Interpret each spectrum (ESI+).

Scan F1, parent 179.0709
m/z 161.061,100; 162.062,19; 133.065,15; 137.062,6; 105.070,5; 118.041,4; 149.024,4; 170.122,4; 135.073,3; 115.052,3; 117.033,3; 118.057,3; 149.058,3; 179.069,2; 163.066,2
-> Composition C10H11O3+; not identified further. Possibly formed in the source. Elutes at 433 s.

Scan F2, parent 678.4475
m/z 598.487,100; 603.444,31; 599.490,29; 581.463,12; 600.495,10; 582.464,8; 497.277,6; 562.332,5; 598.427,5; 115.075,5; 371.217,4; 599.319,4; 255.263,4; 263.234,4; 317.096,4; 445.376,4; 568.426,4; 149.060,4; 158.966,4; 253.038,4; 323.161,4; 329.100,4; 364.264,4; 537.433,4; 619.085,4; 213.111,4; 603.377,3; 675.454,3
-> Tentative composition C31H68NO12S+. This ion alone may not settle the call. Elutes at 493 s.

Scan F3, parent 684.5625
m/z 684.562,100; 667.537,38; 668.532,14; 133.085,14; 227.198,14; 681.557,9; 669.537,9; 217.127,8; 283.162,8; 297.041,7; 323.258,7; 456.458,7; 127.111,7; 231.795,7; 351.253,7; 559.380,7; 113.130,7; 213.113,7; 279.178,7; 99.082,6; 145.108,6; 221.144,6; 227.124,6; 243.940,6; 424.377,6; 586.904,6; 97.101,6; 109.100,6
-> Tentative composition C36H78NO10+. This spectrum alone may not be enough to confirm it. Elutes at 512 s.
Peak assignments: 97.101 = C7H13+; 109.100 = C8H13+; 113.130 = C8H17+; 127.111 = C8H15O+; 213.113 = C11H17O4+; 227.124 = C12H19O4+; 227.198 = C14H27O2+; 279.178 = C13H27O6+; 323.258 = C20H35O3+; 351.253 = C21H35O4+; 667.537 = C36H75O10+ loss of NH3; 668.532 = C35H74NO10+ loss of CH4; 684.562 = precursor

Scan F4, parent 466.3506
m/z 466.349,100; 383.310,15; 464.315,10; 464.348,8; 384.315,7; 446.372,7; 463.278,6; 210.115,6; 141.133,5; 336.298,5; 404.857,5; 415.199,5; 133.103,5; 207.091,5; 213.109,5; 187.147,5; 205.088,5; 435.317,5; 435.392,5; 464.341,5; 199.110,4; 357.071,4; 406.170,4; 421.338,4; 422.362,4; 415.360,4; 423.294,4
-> Composition C25H49NNaO5+; not identified further. This ion alone may not settle the call. Elutes at 458 s.

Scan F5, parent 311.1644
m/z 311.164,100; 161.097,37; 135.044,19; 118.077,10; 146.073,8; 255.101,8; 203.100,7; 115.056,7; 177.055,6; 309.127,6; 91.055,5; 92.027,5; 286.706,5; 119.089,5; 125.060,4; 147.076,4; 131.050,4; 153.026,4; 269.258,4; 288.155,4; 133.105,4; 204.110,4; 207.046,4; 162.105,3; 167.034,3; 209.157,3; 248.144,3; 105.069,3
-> Tentatively Avobenzone, COc1ccc(C(=O)CC(=O)c2ccc(C(C)(C)C)cc2)cc1 (C20H22O3, [M+H]+). Likely class: Linear 1,3-diarylpropanoids. Elutes at 428 s.
Peak assignments: 91.055 = C7H7+; 105.069 = C8H9+; 125.060 = C7H9O2+; 131.050 = C9H7O+; 135.044 = C8H7O2+; 161.097 = C11H13O+; 177.055 = C10H9O3+; 255.101 = C16H15O3+ loss of C4H8; 311.164 = precursor
Chance of each structure for C20H22O3 [M+H]+: Avobenzone, COc1ccc(C(=O)CC(=O)c2ccc(C(C)(C)C)cc2)cc1 (0.57); none of these (0.43)

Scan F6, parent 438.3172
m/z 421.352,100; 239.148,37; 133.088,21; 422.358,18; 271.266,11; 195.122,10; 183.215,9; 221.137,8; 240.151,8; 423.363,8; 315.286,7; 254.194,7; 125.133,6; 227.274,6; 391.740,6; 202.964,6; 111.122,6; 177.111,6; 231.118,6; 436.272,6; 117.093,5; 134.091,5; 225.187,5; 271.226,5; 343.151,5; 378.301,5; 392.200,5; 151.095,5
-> Composition C23H45NNaO5+; not identified further. This ion alone may not settle the call. Some main peaks are unassigned, so the spectrum may be mixed. Elutes at 420 s.

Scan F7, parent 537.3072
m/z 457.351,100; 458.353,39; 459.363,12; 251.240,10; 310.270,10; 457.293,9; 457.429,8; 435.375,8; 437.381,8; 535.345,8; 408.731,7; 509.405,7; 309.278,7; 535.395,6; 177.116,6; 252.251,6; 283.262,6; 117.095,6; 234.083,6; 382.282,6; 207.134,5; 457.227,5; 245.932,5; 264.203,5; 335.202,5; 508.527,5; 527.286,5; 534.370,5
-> Tentative composition C24H50NaO9S+. This ion alone may not settle the call. Elutes at 446 s.
Peak assignments: 283.262 = C18H35O2+; 309.278 = C18H38NaO2+; 335.202 = C16H31O7+; 457.293 = C23H46NaO5S+ loss of CH4O4; 457.351 = C24H50NaO6+ loss of SO3

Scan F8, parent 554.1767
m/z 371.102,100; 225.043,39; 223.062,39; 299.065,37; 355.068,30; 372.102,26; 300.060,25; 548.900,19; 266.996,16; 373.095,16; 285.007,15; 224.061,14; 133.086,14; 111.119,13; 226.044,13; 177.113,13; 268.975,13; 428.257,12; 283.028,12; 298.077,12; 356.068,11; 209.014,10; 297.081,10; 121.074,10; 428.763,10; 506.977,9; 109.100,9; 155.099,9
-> Reads as siloxane background ion. Elutes at 461 s.

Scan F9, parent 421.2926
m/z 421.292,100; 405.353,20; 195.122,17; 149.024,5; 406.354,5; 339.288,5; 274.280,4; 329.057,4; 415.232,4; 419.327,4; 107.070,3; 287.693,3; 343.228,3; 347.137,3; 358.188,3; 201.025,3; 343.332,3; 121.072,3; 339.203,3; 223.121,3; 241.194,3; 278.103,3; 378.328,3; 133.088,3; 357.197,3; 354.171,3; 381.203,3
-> Composition C23H42NaO5+; not identified further. This ion alone may not settle the call. Elutes at 464 s.

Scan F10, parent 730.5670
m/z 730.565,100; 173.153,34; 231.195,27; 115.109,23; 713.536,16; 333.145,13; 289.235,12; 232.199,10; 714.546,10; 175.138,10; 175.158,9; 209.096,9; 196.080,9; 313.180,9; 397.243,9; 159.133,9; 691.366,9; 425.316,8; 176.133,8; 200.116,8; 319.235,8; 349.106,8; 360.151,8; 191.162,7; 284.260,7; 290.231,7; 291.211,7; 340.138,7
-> Tentative composition C37H80NO12+. This ion alone may not settle the call. Elutes at 431 s.

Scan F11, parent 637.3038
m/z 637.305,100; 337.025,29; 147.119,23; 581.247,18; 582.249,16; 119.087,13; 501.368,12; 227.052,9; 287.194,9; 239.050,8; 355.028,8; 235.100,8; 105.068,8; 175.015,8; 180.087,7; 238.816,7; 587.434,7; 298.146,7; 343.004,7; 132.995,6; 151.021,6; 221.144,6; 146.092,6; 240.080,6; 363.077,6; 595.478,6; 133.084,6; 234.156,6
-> [M+Na]+ of C23H46N6O13; a weak lead is Neomycin, NCC1OC(OC2C(CO)OC(OC3C(O)C(N)CC(N)C3OC3OC(CN)C(O)C(O)C3N)C2O)C(N)C(O)C1O or something close to it. A better scan would help confirm this. Elutes at 451 s.
Peak assignments: 363.077 = C9H16N4NaO10+; 582.249 = C20H41N5NaO13+ loss of C3H5N; 637.305 = precursor
Chance of each structure for C23H46N6O13 [M+Na]+: Neomycin, NCC1OC(OC2C(CO)OC(OC3C(O)C(N)CC(N)C3OC3OC(CN)C(O)C(O)C3N)C2O)C(N)C(O)C1O (0.55); none of these (0.45)

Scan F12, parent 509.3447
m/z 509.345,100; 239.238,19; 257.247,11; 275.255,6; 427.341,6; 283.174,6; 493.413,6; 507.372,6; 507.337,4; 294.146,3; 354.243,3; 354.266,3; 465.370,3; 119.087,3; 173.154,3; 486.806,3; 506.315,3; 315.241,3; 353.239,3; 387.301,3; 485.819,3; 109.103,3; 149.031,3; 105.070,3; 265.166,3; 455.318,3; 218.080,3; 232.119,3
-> Composition C27H50NaO7+; not identified further. This ion alone may not settle the call. Elutes at 458 s.

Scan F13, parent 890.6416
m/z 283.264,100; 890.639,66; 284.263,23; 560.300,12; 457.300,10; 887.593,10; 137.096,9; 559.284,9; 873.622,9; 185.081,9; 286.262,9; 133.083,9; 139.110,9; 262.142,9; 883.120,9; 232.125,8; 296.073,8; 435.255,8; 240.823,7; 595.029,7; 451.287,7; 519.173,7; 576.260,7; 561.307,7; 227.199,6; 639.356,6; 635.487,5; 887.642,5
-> [M+NH4]+ of C48H89O11P; a weak lead is CCCCC=CCCCCCCCC(=O)OC(CO)COP(=O)(O)OCC(COC(=O)CCCCCCCCCCCCC)OC(=O)CCCCCCCC=CCCCC or something close to it. A better scan would help confirm this. Elutes at 447 s.
Peak assignments: 137.096 = C9H13O+; 139.110 = C9H15O+; 185.081 = C9H13O4+; 227.199 = C14H27O2+; 262.142 = C15H20NO3+; 283.264 = C18H35O2+; 635.487 = C38H67O7+; 873.622 = C48H90O11P+ loss of NH3; 890.639 = precursor

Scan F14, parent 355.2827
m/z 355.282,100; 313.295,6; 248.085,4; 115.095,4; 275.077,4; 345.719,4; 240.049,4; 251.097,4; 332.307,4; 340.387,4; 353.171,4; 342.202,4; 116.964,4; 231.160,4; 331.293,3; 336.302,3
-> Tentative composition C21H39O4+. A better scan would help confirm this. Elutes at 402 s.

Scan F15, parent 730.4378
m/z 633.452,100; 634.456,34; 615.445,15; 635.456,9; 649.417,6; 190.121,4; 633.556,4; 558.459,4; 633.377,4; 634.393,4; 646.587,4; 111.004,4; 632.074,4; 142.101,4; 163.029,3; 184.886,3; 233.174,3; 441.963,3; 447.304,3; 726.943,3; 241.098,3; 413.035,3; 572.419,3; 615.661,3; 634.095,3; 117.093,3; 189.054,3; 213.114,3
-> Tentative composition C32H69NNaO13S+. This ion alone may not settle the call. Elutes at 455 s.
Peak assignments: 633.452 = C32H66NaO10+ loss of H3NO3S

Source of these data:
Organism: Homo sapiens
MS platform: maXis
Preparation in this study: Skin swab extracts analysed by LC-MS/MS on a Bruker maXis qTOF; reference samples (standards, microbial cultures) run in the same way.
Material: skin swab
Project: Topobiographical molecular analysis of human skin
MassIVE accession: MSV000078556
